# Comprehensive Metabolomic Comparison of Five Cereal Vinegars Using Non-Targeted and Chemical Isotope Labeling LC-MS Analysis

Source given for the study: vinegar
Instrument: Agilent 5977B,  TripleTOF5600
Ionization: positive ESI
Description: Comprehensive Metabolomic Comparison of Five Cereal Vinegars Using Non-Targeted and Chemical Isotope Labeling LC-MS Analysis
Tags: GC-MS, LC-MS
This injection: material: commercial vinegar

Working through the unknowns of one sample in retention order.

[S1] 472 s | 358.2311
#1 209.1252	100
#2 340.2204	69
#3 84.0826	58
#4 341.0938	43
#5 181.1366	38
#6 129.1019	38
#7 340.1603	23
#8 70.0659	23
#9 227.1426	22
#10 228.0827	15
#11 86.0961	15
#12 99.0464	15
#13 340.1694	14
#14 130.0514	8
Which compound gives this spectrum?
Losses from the precursor: H2O to 340.2204. Fragments with one fitting formula: 86.0961 C5H12N+, 70.0659 C4H8N+. Often a marker: 70.0659 (proline immonium); isomers are possible.

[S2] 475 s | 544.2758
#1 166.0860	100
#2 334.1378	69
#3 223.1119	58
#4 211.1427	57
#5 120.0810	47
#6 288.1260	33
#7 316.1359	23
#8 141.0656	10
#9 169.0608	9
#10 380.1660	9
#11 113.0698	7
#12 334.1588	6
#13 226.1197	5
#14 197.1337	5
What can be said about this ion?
Fragments with one fitting formula: 141.0656 C6H9N2O2+, 120.0810 C8H10N+. Often a marker: 120.0810 (phenylalanine immonium); isomers are possible.

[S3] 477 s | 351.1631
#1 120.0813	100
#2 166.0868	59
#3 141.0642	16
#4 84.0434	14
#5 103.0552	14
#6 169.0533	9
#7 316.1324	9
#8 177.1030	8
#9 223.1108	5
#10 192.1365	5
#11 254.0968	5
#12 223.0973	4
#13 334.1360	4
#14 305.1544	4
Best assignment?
Ranked ion formulas (unconfirmed): C14H24N4NaO5+ (79% of fragment height). Fragments with one fitting formula: 120.0813 C8H10N+, 103.0552 C8H7+. Often a marker: 120.0813 (phenylalanine immonium); isomers are possible.

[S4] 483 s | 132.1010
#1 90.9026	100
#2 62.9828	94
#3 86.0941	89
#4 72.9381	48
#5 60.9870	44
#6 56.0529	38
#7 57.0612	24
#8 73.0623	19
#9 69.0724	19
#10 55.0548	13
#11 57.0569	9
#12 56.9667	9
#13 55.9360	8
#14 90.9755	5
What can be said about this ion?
The ion is C6H14NO2+. Much of the strong signal is not assigned to this ion.

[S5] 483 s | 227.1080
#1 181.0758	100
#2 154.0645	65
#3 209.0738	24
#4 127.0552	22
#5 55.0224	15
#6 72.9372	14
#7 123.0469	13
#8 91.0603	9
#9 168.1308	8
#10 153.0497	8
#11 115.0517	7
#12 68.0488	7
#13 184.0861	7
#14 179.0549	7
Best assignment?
Fragments with one fitting formula: 127.0552 C10H7+.

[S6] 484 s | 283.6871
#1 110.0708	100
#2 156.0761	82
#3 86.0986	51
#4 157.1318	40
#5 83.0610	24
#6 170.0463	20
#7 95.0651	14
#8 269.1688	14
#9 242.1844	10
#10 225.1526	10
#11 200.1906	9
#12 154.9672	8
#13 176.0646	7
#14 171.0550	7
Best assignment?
Fragments with one fitting formula: 83.0610 C4H7N2+.

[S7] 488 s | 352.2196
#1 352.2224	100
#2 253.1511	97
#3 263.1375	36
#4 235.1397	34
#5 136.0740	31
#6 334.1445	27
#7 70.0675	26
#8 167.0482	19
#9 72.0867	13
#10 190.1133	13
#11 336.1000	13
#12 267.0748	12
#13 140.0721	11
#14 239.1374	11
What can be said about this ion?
The ion is C16H31N3NaO4+. This ion alone may not settle the call.

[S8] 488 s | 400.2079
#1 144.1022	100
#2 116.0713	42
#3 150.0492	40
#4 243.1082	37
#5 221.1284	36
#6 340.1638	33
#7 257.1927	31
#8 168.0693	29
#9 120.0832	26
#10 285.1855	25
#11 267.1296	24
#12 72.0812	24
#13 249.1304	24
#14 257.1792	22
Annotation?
Ranked ion formulas (unconfirmed): C19H34N3O2S2+ (80% of fragment height). Fragments with one fitting formula: 116.0713 C5H10NO2+, 72.0812 C4H10N+.

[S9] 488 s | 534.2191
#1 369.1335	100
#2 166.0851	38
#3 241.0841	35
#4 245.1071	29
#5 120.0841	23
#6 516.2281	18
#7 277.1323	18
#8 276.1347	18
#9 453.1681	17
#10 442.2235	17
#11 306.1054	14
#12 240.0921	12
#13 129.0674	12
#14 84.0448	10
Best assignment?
Ranked ion formulas (unconfirmed): C27H33N3NaO7+ (85% of fragment height). Fragments with one fitting formula: 84.0448 C4H6NO+.

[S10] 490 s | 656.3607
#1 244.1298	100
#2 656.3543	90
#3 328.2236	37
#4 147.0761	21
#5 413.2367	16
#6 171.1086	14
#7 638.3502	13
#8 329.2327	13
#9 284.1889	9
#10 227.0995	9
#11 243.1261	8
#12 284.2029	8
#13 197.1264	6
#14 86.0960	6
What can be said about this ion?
Losses from the precursor: H2O to 638.3502. Fragments with one fitting formula: 147.0761 C5H11N2O3+, 86.0960 C5H12N+.

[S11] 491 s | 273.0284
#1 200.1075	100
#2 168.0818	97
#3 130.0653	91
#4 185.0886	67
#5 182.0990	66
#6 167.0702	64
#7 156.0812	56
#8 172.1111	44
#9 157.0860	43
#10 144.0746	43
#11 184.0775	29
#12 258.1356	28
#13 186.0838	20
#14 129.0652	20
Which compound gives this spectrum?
Unassigned.

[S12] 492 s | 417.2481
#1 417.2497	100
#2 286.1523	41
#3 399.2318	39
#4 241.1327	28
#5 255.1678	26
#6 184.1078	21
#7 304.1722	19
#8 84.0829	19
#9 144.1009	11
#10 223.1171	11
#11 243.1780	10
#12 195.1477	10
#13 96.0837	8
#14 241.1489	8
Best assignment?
Unknown.

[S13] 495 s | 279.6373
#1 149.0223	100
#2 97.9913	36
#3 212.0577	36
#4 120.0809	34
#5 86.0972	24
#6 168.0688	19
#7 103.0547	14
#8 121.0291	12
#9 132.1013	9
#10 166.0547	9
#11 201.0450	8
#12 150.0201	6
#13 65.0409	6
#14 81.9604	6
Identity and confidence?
Unassigned.

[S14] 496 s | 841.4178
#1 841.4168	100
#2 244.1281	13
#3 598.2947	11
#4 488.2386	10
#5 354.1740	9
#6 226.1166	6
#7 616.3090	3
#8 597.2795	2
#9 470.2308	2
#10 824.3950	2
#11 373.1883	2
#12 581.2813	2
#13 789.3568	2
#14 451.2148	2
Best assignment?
Best ion formula, uncertain: C39H57N10O11+. Estimated probability 0.72.
Peak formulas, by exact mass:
  841.4168 C39H57N10O11+ (precursor)
  824.3950 C39H54N9O11+ (loss of NH3)
Chance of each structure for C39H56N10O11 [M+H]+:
  NC(=O)CCC(NC(=O)C1CCCN1C(=O)C(Cc1ccccc1)NC(=O)C1CCCN1C(=O)C(CCC(N)=O)NC(=O)C(CCC(N)=O)NC(=O)C1CCCN1)C(=O)O (0.34)
  something else (0.66)

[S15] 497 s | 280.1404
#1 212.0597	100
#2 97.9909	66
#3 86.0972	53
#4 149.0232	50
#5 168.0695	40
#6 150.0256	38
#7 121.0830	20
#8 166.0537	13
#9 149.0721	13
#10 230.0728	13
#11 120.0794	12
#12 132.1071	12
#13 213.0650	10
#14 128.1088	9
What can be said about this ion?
Fragments with one fitting formula: 86.0972 C5H12N+. Often a marker: 86.0972 (leucine or isoleucine immonium); isomers are possible.

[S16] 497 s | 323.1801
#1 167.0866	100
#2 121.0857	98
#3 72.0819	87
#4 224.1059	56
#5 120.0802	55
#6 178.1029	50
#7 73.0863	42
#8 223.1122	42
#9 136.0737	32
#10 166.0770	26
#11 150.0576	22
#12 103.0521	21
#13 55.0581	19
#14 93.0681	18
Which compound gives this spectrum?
Ion C16H24N3O4+, likely [M+H]+ of C16H23N3O4; structure open. The selected precursor is its M+1 isotope peak. Estimated probability 0.71.

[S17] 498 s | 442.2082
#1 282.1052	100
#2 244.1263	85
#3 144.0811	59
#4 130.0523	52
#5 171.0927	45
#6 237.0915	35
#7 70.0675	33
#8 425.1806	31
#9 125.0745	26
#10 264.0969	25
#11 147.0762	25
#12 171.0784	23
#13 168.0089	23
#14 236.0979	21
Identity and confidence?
Ranked ion formulas (unconfirmed): C22H28N5O5+ (83% of fragment height). Fragments with one fitting formula: 147.0762 C5H11N2O3+, 144.0811 C10H10N+.

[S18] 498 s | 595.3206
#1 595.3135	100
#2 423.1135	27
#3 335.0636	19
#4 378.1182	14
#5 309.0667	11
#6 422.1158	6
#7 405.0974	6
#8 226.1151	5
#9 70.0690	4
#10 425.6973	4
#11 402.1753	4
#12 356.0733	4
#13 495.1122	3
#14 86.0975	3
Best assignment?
Fragments with one fitting formula: 86.0975 C5H12N+.

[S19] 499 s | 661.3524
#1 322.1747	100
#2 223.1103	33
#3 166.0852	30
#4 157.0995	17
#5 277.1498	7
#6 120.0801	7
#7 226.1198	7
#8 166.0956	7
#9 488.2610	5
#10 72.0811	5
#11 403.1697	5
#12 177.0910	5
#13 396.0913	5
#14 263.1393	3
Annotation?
Best ion formula, uncertain: C32H49N6O9+. This ion alone may not settle the call. Estimated probability 0.88.
Peak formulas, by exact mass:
  488.2610 C22H38N3O9+ (loss of C10H11N3)
  403.1697 C17H27N2O9+
  277.1498 C10H21N4O5+
  226.1198 C10H16N3O3+
  223.1103 C14H13N3+•
  177.0910 C11H13O2+
  120.0801 C8H10N+
  72.0811 C4H10N+

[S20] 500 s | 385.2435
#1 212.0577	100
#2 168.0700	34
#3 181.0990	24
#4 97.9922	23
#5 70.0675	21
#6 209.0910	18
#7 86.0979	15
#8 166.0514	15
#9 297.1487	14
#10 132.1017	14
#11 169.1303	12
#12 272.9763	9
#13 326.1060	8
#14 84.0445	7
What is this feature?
Best ion formula, uncertain: C18H33N4O5+. The call may need more than this one scan. Much of the strong signal is not assigned to this ion.

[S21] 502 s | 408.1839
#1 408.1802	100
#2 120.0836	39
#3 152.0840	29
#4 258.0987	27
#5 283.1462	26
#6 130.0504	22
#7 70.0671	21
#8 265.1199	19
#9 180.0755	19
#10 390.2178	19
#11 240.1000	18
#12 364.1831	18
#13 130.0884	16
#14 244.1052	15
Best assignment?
Fragments with one fitting formula: 130.0504 C5H8NO3+.

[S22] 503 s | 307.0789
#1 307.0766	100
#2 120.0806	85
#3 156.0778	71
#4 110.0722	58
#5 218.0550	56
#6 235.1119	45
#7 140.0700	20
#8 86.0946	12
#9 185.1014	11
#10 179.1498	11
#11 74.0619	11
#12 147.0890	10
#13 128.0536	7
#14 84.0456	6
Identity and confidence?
Fragments with one fitting formula: 120.0806 C8H10N+, 84.0456 C4H6NO+. Often a marker: 120.0806 (phenylalanine immonium); isomers are possible.

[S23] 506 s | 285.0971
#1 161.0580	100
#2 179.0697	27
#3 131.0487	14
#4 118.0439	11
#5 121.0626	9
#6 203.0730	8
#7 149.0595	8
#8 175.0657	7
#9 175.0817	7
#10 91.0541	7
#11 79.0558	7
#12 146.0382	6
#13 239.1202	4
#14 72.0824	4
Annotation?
Ranked ion formulas (unconfirmed): C14H13N4O3+ (60% of fragment height). Fragments with one fitting formula: 91.0541 C7H7+.

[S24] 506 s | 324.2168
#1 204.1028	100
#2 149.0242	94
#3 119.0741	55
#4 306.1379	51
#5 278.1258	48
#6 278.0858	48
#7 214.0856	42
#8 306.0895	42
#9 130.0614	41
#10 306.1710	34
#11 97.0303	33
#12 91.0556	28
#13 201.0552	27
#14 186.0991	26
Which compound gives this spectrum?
Best ion formula, uncertain: C18H30NO4+. Much of the strong signal is not assigned to this ion.

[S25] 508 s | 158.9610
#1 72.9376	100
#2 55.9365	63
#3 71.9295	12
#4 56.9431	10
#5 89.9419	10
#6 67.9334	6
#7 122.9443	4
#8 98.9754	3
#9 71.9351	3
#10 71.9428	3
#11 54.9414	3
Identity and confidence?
Reads as inorganic or metal-containing ion. Estimated probability 0.80.

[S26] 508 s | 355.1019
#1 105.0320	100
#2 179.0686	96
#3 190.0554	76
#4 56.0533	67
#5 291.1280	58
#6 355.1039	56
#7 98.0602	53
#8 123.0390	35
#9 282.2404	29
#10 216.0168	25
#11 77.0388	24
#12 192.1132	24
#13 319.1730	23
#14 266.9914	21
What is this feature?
Fragments with one fitting formula: 77.0388 C6H5+.

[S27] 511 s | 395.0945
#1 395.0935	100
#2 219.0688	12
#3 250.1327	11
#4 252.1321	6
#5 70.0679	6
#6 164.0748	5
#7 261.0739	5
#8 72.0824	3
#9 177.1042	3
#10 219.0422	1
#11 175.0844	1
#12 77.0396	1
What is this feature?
The ion is C16H20NaO10+. This ion alone may not settle the call.

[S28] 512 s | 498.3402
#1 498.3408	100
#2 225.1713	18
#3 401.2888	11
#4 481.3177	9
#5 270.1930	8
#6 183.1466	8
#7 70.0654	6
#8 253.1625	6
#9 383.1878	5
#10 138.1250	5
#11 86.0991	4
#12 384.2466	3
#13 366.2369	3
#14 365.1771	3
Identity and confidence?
Best ion formula, uncertain: C23H44N7O5+. Estimated probability 0.57.
Peak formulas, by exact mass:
  498.3408 C23H44N7O5+ (precursor)
  401.2888 C18H37N6O4+ (loss of C5H7NO)
  384.2466 C17H32N6O4+•
  366.2369 C19H32N3O4+ (loss of C4H12N4O)
  270.1930 C12H24N5O2+
  253.1625 C7H21N6O4+
  225.1713 C11H21N4O+
  70.0654 C4H8N+

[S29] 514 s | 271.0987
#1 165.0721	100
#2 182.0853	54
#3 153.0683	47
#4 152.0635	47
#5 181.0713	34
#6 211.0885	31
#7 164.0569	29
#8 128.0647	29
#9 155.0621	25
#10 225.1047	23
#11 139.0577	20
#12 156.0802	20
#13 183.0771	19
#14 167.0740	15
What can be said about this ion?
Losses from the precursor: C5H8O4 to 139.0577.
